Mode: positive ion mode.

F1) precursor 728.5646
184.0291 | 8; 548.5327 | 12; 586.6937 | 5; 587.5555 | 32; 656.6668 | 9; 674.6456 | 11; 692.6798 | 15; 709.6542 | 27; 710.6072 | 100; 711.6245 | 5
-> Ion formula probably C41H78NO9+. This scan alone may not settle the call. Much of the strong signal is not assigned to this ion. RT 1122 s.

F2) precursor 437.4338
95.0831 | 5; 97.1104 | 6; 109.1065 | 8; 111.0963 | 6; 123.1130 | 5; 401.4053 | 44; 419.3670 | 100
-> The ion is C29H57O2+. This scan alone may not settle the call. Much of the strong signal is not assigned to this ion. RT 1113 s.

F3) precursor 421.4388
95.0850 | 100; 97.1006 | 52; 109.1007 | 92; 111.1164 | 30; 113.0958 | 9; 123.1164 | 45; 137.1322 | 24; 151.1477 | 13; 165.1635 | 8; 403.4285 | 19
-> C29H57O+; most likely C29H56O as [M+H]+. No structure assigned. Estimated probability 0.80. RT 1127 s.
Possible structures for C29H56O [M+H]+ (probability): nonacos-10-en-2-one, CCCCCCCCCCCCCCCCCCC=CCCCCCCCC(C)=O 0.18; other 0.82
Peak formulas, by exact mass: 95.0850 C7H11+; 97.1006 C7H13+; 109.1007 C8H13+; 111.1164 C8H15+; 113.0958 C7H13O+; 123.1164 C9H15+; 137.1322 C10H17+; 151.1477 C11H19+; 165.1635 C12H21+; 403.4285 C29H55+ (loss of H2O)

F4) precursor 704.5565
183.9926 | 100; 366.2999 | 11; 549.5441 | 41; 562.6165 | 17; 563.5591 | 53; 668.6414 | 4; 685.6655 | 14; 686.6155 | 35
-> The ion is C39H79NO7P+. This scan alone may not settle the call. RT 1137 s.

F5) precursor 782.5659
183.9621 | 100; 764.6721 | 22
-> Ion formula probably C44H81NO8P+. RT 1116 s.

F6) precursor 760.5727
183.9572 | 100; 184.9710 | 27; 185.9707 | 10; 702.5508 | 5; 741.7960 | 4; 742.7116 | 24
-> Ion formula probably C42H81NO8P+. What was isolated is the M+2 isotope of that ion. RT 1116 s.

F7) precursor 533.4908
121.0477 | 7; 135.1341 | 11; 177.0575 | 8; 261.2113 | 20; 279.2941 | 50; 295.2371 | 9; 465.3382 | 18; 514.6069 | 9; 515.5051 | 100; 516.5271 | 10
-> Ion formula probably C35H65O3+. This scan alone may not settle the call. Much of the strong signal is not assigned to this ion. RT 1135 s.

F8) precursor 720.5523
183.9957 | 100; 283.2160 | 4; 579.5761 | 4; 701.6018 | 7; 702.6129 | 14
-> Ion formula probably C39H79NO8P+. This scan alone may not settle the call. RT 1141 s.

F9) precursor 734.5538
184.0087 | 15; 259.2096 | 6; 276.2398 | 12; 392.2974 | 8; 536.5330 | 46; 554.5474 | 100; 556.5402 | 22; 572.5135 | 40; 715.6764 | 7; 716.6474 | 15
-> Tentatively the lipid HexCer 37:5;O2 (C43H75NO8, [M+H]+). This scan alone may not settle the call. Estimated probability 0.61. RT 1129 s.
Peak formulas, by exact mass: 184.0087 C3H6NO8+; 554.5474 C35H72NO3+; 572.5135 C38H68O3+•

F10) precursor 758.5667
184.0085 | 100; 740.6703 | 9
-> Ion formula probably C42H81NO8P+. RT 1141 s.

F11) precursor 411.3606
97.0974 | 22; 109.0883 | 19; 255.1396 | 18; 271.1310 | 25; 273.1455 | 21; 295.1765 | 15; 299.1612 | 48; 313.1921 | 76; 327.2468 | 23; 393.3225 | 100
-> The ion is C29H47O+. This scan alone may not settle the call. Much of the strong signal is not assigned to this ion. RT 1116 s.

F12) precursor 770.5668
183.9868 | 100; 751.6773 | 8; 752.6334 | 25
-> Ion formula probably C43H81NO8P+. RT 1139 s.

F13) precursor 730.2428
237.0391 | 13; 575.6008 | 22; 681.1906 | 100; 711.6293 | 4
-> Formula candidates: C34H40N3O15+, score 0.12. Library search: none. RT 1141 s.

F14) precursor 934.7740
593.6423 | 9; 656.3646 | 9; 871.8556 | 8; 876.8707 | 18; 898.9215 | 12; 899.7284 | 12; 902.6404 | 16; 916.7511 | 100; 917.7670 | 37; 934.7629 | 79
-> Ion formula probably C60H102NO6+. RT 1135 s.

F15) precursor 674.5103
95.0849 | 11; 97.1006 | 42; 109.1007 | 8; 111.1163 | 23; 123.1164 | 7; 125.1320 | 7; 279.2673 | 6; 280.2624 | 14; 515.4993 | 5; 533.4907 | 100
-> C37H73NO7P+; most likely C37H72NO7P as [M+H]+. No structure assigned. Estimated probability 0.80. RT 1140 s.
Peak formulas, by exact mass: 95.0849 C7H11+; 97.1006 C7H13+; 109.1007 C8H13+; 111.1163 C8H15+; 123.1164 C9H15+; 125.1320 C9H17+; 279.2673 C19H35O+; 280.2624 C18H34NO+; 515.4993 C32H67O4+; 533.4907 C35H65O3+

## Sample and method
Source given for the study: soil microbial community
Instrument: LTQ Orbitrap Velos Pro
Method: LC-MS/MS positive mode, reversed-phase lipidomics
Time: 0 min after wet-up
Treatment: dry soil, no rewetting
Material: arid grassland soil
Project: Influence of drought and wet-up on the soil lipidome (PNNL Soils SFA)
